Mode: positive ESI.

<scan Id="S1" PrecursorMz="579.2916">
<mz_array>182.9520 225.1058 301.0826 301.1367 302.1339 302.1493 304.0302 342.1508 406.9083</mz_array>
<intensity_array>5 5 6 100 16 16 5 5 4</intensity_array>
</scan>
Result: Best ion formula, uncertain: C32H44NaO8+. Much of the strong signal is not assigned to this ion. RT = 13.1 min

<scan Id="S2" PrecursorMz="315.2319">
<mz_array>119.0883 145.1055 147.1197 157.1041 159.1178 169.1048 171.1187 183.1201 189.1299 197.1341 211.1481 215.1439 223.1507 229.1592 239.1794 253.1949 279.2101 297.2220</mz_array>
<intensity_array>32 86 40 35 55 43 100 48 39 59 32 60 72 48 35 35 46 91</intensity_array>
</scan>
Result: Composition C21H31O2+; not identified further. Much of the strong signal is not assigned to this ion. RT = 4.4 min

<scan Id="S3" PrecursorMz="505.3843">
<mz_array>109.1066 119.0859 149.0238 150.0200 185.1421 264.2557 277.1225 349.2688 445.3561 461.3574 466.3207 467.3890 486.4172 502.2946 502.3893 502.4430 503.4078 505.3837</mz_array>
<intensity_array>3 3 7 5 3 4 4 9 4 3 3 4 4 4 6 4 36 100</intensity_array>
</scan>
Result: Low-mass fragments fit 119.0859 C9H11+. No formula scored well. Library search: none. RT = 8.6 min

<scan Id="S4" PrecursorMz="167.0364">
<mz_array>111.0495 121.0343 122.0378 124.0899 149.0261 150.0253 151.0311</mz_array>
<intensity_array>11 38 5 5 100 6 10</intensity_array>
<ion>"" "" "" "" "C5H9O3S+" "" ""</ion>
</scan>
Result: Best ion formula, uncertain: C5H11O4S+. RT = 8.2 min

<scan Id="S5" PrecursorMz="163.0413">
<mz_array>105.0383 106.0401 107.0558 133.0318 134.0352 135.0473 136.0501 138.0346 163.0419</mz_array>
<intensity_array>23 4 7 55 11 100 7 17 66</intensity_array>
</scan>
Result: Mass differences fit CO to 135.0473, CH2O to 133.0318. Candidate ion formulas, none certain: C6H11O3S+ (score 0.08, explains 58%). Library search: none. RT = 5.4 min

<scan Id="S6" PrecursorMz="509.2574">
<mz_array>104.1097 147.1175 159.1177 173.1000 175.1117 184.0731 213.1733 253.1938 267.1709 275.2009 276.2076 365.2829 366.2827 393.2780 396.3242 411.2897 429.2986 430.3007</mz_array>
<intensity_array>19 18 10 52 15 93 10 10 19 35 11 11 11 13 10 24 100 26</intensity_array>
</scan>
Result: Low-mass fragments fit 159.1177 C12H15+, 147.1175 C11H15+. No formula scored well. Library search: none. RT = 5.2 min

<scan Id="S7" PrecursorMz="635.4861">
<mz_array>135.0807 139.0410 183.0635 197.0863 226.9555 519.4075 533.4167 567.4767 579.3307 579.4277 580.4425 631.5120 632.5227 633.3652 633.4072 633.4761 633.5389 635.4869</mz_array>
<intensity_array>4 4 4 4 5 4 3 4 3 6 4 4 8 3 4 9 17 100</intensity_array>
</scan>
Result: Mass differences fit C4H8 to 579.4277. Low-mass fragments fit 135.0807 C9H11O+. No formula scored well. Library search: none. RT = 10.2 min

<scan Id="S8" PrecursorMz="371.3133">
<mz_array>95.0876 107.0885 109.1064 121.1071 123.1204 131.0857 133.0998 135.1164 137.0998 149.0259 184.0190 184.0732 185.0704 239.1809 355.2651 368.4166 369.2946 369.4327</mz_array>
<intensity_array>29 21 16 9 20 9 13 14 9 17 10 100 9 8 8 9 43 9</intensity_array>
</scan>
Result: Low-mass fragments fit 135.1164 C10H15+, 131.0857 C10H11+. No formula scored well. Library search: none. RT = 7.3 min

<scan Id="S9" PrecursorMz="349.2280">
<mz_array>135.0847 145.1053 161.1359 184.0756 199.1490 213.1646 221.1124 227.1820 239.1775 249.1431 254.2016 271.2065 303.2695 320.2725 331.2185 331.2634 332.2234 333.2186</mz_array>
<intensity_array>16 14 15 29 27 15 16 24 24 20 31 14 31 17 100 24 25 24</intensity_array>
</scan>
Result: Mass differences fit H2O to 331.2185. No formula scored well. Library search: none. RT = 5.7 min

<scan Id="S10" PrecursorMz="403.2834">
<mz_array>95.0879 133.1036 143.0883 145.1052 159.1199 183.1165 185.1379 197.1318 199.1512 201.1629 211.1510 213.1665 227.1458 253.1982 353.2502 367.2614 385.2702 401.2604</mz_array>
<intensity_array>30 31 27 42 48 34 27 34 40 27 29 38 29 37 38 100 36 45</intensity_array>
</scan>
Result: Composition C25H39O4+; not identified further. Much of the strong signal is not assigned to this ion. RT = 5.0 min

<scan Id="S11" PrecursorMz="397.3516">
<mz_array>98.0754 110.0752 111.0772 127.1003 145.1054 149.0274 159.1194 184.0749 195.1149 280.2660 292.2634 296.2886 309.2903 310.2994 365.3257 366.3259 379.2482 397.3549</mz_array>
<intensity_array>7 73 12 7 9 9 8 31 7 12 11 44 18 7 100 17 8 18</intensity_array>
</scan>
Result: Mass differences fit CH4O to 365.3257. No formula scored well. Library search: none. RT = 5.8 min

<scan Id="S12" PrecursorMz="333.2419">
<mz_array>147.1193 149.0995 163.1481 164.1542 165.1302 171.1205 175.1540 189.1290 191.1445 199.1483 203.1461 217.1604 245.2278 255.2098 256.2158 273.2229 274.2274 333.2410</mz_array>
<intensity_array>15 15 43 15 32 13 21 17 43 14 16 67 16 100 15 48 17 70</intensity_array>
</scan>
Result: Mass differences fit C2H4O2 to 273.2229. Low-mass fragments fit 163.1481 C12H19+. No formula scored well. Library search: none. RT = 6.7 min

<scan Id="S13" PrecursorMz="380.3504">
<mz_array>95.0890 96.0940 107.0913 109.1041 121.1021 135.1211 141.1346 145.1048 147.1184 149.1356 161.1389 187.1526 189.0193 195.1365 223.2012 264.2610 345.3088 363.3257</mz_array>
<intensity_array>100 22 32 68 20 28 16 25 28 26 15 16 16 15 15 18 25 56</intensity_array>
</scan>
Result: Mass differences fit NH3 to 363.3257. Low-mass fragments fit 161.1389 C6H17N4O+, 121.1021 C9H13+. No formula scored well. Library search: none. RT = 7.5 min

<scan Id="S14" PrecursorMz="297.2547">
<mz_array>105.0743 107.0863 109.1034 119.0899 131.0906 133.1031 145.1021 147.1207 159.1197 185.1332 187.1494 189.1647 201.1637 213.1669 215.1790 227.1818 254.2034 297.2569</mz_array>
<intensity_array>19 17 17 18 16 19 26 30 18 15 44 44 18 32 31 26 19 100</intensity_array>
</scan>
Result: Low-mass fragments fit 107.0863 C8H11+. No formula scored well. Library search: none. RT = 5.9 min

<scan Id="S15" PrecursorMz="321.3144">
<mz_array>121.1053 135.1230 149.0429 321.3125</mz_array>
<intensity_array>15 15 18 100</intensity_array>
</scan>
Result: Best ion formula, uncertain: C22H41O+. This ion alone may not settle the call. RT = 8.3 min

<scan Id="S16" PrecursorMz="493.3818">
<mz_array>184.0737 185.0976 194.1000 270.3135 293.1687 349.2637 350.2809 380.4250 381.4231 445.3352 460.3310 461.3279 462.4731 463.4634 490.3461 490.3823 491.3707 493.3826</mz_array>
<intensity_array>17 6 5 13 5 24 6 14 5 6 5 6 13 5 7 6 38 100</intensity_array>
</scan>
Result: No formula scored well. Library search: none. RT = 8.3 min

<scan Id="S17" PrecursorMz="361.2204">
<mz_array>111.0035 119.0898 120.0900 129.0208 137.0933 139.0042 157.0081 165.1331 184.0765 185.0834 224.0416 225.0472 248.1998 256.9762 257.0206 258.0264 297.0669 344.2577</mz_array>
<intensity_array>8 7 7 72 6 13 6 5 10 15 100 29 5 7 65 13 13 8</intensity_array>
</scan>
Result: Best ion formula, uncertain: C18H33O7+. Much of the strong signal is not assigned to this ion. RT = 6.8 min

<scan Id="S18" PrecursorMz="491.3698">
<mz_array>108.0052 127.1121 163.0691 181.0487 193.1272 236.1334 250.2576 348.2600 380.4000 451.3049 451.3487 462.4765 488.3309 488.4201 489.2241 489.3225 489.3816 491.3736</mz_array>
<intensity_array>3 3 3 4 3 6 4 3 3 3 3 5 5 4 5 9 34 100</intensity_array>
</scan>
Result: Low-mass fragments fit 127.1121 C8H15O+. No formula scored well. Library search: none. RT = 8.5 min

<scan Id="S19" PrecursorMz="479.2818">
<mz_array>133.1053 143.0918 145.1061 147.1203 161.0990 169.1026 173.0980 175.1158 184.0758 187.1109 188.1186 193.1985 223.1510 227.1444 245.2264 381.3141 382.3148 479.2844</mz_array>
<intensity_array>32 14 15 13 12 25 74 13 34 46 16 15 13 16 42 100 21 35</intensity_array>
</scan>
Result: No formula scored well. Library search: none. RT = 7.1 min

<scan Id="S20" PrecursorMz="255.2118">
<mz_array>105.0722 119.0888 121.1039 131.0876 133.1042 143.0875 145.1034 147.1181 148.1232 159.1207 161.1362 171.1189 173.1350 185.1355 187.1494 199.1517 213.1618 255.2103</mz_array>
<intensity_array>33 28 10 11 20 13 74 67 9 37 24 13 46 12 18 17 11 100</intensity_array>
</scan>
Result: Composition C19H27+; not identified further. May be an in-source fragment. Much of the strong signal is not assigned to this ion. RT = 4.8 min

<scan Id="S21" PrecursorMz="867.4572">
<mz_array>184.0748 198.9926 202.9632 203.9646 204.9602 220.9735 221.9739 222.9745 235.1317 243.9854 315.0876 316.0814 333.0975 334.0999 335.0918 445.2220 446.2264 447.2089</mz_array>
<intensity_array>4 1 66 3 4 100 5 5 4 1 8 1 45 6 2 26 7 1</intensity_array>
<ion>"" "" "" "" "" "" "" "C2H7O10S+" "" "" "" "" "" "" "" "" "" ""</ion>
</scan>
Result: Best ion formula, uncertain: C40H76NaO14S2+. RT = 6.5 min.
Ranked candidates for C20H38O7S [2M+Na]+: Docusate, CCCCC(CC)COC(=O)CC(C(=O)OCC(CC)CCCC)S(=O)(=O)O, p=30%; something else, p=70%

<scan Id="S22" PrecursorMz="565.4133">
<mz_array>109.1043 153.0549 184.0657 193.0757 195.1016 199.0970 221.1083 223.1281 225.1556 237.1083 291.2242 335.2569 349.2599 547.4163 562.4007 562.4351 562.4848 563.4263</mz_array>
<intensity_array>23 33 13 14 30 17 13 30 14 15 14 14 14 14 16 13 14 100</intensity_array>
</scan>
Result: Low-mass fragments fit 153.0549 C8H9O3+. No formula scored well. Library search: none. RT = 8.8 min

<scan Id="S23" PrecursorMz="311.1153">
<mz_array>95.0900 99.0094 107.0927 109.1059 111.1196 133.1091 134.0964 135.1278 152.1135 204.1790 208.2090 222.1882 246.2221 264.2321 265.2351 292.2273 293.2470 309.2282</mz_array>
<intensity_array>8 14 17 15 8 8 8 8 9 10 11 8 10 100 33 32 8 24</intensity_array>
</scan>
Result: Low-mass fragments fit 134.0964 C9H12N+. No formula scored well. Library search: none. RT = 6.5 min

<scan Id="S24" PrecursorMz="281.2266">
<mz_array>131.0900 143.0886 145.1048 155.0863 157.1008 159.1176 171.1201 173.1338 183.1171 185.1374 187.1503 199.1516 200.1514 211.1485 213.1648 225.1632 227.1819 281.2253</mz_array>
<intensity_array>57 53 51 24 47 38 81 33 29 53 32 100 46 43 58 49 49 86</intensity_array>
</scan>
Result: Best ion formula, uncertain: C21H29+. May be an in-source fragment. Much of the strong signal is not assigned to this ion. RT = 5.3 min

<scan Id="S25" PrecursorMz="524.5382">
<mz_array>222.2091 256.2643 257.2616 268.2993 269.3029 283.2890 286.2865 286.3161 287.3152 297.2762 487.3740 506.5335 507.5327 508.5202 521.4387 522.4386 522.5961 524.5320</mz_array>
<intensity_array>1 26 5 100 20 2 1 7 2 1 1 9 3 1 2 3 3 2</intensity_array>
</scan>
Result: Candidate ion formulas, none certain: C34H70NO2+ (score 0.62, explains 42%). Top candidate: [M+H]+ of C34H69NO2. Under C34H70NO2+: assigned ions: 268.2993 C18H38N+, 256.2643 C16H34NO+. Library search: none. RT = 10.0 min

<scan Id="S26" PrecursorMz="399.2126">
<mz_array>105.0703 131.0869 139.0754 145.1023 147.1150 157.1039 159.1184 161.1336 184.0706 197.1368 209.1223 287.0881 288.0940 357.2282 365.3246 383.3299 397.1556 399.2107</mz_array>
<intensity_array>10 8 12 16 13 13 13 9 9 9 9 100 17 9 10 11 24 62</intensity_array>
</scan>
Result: Low-mass fragments fit 105.0703 C8H9+. No formula scored well. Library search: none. RT = 7.1 min

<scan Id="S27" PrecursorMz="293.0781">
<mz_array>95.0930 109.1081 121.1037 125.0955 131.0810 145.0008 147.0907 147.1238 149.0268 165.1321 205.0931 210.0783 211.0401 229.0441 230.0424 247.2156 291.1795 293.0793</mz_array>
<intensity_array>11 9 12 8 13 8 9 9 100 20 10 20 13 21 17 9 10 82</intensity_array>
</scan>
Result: Best ion formula, uncertain: C16H14NaO4+. Much of the strong signal is not assigned to this ion. RT = 5.4 min

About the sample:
Source given for the study: animalia
MS platform: maXis
Preparation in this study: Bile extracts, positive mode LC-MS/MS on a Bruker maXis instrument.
Method: positive mode LC-MS/MS, maXis
Material: bile
Dataset: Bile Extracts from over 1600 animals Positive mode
Tags: Bile Acids, Animals, Bile Salts
